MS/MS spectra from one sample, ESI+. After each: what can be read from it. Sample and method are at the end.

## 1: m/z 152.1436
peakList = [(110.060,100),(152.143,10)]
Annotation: Best ion formula, uncertain: C10H18N+. The spectrum may be mixed. Retention 91 s. CE 30.

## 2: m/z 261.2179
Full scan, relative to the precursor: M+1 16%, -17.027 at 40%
peakList = [(135.117,5,"C10H15+"),(153.128,3),(164.043,13),(181.070,10),(198.149,100,"C11H20NO2+ loss of C2H9NO"),(216.160,12,"C11H22NO3+ loss of C2H7N")]
Annotation: Likely formula C13H25NO3 ([M+NH4]+, ion C13H29N2O3+). Retention 90 s. CE 30.
Possible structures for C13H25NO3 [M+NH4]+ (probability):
  CN(C)C(=O)CCCCCCCCCC(=O)O (in silico): 0.17
  11-(ethylamino)-11-oxoundecanoic acid, CCNC(=O)CCCCCCCCCC(=O)O: 0.05
  other: 0.78

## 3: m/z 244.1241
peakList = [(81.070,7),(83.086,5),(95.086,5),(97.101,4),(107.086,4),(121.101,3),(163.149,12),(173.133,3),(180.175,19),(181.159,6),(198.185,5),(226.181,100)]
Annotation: Formula: undetermined. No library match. The spectrum may be mixed. Retention 86 s. CE 30.

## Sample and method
Species: Homo sapiens
Acquired on: Thermo Q Exactive Plus Orbitrap
Sample: material: jejunum lumen supernatant; time: time point 15; method: HILIC, positive mode; factor: Time point 15
Project: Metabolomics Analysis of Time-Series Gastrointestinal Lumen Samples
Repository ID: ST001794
